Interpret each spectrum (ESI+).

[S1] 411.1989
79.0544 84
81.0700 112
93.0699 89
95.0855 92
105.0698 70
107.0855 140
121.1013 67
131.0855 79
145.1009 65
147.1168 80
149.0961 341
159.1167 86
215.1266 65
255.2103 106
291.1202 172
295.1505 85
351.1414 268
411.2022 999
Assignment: Fragments with one fitting formula: 159.1167 C12H15+, 149.0961 C10H13O+, 147.1168 C11H15+, 107.0855 C8H11+, 95.0855 C7H11+, 93.0699 C7H9+, 81.0700 C6H9+, 79.0544 C6H7+. RT 4.2 min.

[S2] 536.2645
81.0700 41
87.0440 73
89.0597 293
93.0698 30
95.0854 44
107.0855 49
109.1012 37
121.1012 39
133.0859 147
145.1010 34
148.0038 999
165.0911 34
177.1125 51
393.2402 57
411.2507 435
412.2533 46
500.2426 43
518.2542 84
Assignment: [M+Na]+ of C26H43NO7S; probably CC(CCC(=O)NCCS(=O)(=O)O)C1CCC2C3C(O)CC4CC(=O)CCC4(C)C3CC(O)C12C or a near isomer. Class: Steroids and steroid derivatives. (p = 0.72). RT 3.7 min.
Chance of each structure for C26H43NO7S [M+Na]+: CC(CCC(=O)NCCS(=O)(=O)O)C1CCC2C3C(O)CC4CC(=O)CCC4(C)C3CC(O)C12C 0.27 | something else 0.73

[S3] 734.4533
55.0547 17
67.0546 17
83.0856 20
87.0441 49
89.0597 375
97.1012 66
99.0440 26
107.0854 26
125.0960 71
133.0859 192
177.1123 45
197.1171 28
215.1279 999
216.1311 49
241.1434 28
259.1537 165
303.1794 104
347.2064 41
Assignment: Likely formula C33H64O16 ([M+NH4]+, ion C33H68NO16+). (p = 0.86). RT 4.2 min.

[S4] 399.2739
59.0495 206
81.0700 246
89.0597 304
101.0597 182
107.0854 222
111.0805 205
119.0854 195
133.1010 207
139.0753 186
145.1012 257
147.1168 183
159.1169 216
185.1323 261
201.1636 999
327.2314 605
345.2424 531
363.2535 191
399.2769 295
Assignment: Losses from the precursor: 2 H2O to 363.2535, 3 H2O to 345.2424. Fragments with one fitting formula: 159.1169 C12H15+, 145.1012 C11H13+, 119.0854 C9H11+, 111.0805 C7H11O+, 107.0854 C8H11+, 89.0597 C4H9O2+, 81.0700 C6H9+, 59.0495 C3H7O+. Often a marker: 89.0597 (polyethylene glycol unit); isomers are possible. RT 3.8 min.

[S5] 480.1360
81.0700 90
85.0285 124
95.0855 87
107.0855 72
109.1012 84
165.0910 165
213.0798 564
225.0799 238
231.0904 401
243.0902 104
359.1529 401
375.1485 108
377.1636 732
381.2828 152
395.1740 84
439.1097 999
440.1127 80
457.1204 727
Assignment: Fragments with one fitting formula: 109.1012 C8H13+, 107.0855 C8H11+, 95.0855 C7H11+, 85.0285 C4H5O2+, 81.0700 C6H9+. RT 4.2 min.

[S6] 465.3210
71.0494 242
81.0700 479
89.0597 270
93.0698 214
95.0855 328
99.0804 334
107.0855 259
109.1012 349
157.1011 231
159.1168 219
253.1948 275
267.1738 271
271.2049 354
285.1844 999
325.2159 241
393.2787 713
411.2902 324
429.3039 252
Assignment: Likely formula C27H44O6 ([M+H]+, ion C27H45O6+). Class: Steroids and steroid derivatives. (p = 0.82). RT 4.0 min.

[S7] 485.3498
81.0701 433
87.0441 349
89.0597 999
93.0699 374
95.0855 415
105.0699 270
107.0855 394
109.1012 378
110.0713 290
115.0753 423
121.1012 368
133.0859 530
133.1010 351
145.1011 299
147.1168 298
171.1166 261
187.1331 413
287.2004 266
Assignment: Fragments with one fitting formula: 121.1012 C9H13+, 115.0753 C6H11O2+, 109.1012 C8H13+, 107.0855 C8H11+, 95.0855 C7H11+, 93.0699 C7H9+, 89.0597 C4H9O2+, 81.0701 C6H9+. Often a marker: 89.0597 (polyethylene glycol unit); isomers are possible. RT 3.7 min.

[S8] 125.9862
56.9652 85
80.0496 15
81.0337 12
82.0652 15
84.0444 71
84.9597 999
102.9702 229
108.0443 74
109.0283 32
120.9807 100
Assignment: Likely calcium adduct ion: CaC3H4NO2+. (p = 0.65). RT 4.2 min.

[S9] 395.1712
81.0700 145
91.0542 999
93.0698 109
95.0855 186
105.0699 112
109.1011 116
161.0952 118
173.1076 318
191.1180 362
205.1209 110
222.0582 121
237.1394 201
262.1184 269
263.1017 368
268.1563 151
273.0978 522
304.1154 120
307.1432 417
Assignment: Likely formula C21H22N4O4 ([M+H]+, ion C21H23N4O4+). (p = 0.78). RT 4.2 min.

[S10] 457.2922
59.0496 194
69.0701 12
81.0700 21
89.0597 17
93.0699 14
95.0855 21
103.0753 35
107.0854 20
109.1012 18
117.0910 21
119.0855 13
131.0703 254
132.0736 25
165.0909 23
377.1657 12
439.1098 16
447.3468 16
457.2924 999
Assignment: Best ion formula, uncertain: C26H42NaO5+. This ion alone may not settle the call. (p = 0.71). RT 4.2 min.

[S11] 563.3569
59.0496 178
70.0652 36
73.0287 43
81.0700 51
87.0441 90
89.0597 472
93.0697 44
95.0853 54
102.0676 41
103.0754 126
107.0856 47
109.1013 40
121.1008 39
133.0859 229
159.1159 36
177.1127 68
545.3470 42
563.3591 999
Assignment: Best ion formula, uncertain: C32H51O8+. This scan alone may not settle the call. (p = 0.74). RT 3.8 min.

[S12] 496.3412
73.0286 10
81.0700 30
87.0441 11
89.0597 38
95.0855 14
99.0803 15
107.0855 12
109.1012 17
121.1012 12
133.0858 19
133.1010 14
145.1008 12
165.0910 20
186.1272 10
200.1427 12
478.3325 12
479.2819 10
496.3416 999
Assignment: Best ion formula, uncertain: C31H46NO4+. (p = 0.65). RT 4.1 min.

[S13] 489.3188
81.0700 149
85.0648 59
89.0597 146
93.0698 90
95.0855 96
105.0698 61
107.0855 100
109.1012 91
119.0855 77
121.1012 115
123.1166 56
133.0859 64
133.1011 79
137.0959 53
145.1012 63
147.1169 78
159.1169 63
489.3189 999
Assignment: Fragments with one fitting formula: 147.1169 C11H15+, 121.1012 C9H13+, 109.1012 C8H13+, 107.0855 C8H11+, 95.0855 C7H11+, 93.0698 C7H9+, 89.0597 C4H9O2+, 81.0700 C6H9+. Often a marker: 89.0597 (polyethylene glycol unit); isomers are possible. RT 4.0 min.

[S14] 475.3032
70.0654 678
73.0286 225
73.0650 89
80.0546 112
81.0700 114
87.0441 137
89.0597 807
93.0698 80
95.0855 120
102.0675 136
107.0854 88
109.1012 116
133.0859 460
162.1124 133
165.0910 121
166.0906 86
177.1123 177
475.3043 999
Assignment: Best ion formula, uncertain: C23H43N2O8+. This scan alone may not settle the call. (p = 0.72). RT 4.1 min.

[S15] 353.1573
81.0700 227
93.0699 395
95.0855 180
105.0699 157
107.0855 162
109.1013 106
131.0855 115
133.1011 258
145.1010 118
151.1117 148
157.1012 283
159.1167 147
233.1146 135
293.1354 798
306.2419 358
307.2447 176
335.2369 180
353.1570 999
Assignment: Best ion formula, uncertain: C16H26NaO7+. (p = 0.67). RT 4.2 min.

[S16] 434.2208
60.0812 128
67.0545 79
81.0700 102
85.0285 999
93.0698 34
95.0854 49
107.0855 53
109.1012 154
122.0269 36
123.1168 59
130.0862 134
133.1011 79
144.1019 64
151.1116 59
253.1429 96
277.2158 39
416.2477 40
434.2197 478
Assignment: Ranked ion formulas (unconfirmed): C20H36NO7S+ 0.31. Fragments with one fitting formula: 144.1019 C7H14NO2+, 130.0862 C6H12NO2+, 123.1168 C9H15+, 109.1012 C8H13+, 85.0285 C4H5O2+, 81.0700 C6H9+, 67.0545 C5H7+, 60.0812 C3H10N+. Often a marker: 85.0285 (the acylcarnitine marker); isomers are possible. RT 4.0 min.

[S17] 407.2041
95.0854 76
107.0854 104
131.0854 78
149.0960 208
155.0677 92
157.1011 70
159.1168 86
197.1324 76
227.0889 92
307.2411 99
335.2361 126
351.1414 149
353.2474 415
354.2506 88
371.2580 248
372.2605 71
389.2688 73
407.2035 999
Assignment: Likely formula C20H32O7 ([M+Na]+, ion C20H32NaO7+). (p = 0.76). RT 4.1 min.

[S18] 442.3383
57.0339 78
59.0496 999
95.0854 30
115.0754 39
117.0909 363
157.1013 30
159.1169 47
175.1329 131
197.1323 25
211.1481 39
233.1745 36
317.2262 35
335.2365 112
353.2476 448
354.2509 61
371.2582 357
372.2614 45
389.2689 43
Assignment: Best ion formula, uncertain: C21H48NO8+. This ion alone may not settle the call. (p = 0.82). RT 4.2 min.

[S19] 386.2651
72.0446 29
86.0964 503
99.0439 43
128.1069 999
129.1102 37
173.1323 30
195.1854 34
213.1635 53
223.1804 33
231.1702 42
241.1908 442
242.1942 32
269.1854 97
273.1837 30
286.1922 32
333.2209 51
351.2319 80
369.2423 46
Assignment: Likely formula C19H35N3O5 ([M+H]+, ion C19H36N3O5+). (p = 0.72). RT 4.1 min.

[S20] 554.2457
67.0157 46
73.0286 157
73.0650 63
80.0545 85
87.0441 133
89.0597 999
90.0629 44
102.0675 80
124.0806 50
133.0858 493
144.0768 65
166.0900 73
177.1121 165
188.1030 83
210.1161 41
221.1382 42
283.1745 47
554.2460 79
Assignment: Fragments with one fitting formula: 89.0597 C4H9O2+, 87.0441 C4H7O2+, 73.0650 C4H9O+, 73.0286 C3H5O2+. Often a marker: 89.0597 (polyethylene glycol unit); isomers are possible. RT 4.0 min.

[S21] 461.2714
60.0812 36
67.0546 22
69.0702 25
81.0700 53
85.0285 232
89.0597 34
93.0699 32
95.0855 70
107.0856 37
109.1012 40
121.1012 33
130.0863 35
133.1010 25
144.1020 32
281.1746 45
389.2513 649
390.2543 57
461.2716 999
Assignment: Likely formula C21H42O9 ([M+Na]+, ion C21H42NaO9+). This scan alone may not settle the call. (p = 0.88). RT 4.2 min.
Chance of each structure for C21H42O9 [M+Na]+: CCCCCCOCCOCCOCCOCCOCCOCCOCCC(=O)O 0.31 | CC(O)COC(C)COC(C)COC(C)COC(C)COC(C)COCCC(=O)O 0.14 | something else 0.55

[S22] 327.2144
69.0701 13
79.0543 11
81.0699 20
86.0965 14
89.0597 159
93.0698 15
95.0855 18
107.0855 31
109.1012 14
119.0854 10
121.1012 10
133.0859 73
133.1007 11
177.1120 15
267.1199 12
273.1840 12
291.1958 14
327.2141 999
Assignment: Fragments with one fitting formula: 109.1012 C8H13+, 107.0855 C8H11+, 95.0855 C7H11+, 93.0698 C7H9+, 89.0597 C4H9O2+, 86.0965 C5H12N+, 81.0699 C6H9+, 69.0701 C5H9+. Often a marker: 89.0597 (polyethylene glycol unit); isomers are possible. RT 3.8 min.

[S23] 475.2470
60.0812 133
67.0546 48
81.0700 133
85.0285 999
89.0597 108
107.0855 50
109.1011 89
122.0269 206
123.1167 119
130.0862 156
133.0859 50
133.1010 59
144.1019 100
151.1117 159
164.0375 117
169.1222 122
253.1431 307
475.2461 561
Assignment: Likely formula C22H38N2O7S ([M+H]+, ion C22H39N2O7S+). This scan alone may not settle the call. (p = 0.73). RT 4.0 min.
Chance of each structure for C22H38N2O7S [M+H]+: CCCCCC=CC(CC(=O)OC(CC(=O)[O-])C[N+](C)(C)C)SCC(NC(C)=O)C(=O)O (in silico) 0.11 | something else 0.89

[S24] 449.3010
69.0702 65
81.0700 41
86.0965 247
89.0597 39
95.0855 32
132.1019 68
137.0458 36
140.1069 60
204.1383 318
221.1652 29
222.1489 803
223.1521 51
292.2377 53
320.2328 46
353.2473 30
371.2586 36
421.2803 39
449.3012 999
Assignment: Best ion formula, uncertain: C25H41N2O5+. (p = 0.51). RT 4.1 min.

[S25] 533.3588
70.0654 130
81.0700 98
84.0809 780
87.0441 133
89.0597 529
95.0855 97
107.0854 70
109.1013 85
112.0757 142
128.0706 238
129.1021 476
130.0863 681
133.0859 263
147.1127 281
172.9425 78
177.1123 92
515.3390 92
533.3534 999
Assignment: Ranked ion formulas (unconfirmed): C30H49N2O6+ 0.51. Fragments with one fitting formula: 147.1127 C6H15N2O2+, 130.0863 C6H12NO2+, 128.0706 C6H10NO2+, 112.0757 C6H10NO+, 89.0597 C4H9O2+, 87.0441 C4H7O2+, 84.0809 C5H10N+, 70.0654 C4H8N+. Often a marker: 89.0597 (polyethylene glycol unit), 84.0809 (lysine or pipecolate immonium), 70.0654 (proline immonium); isomers are possible. RT 3.8 min.

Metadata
Sample origin: Homo sapiens
Acquired on: Q Exactive
Study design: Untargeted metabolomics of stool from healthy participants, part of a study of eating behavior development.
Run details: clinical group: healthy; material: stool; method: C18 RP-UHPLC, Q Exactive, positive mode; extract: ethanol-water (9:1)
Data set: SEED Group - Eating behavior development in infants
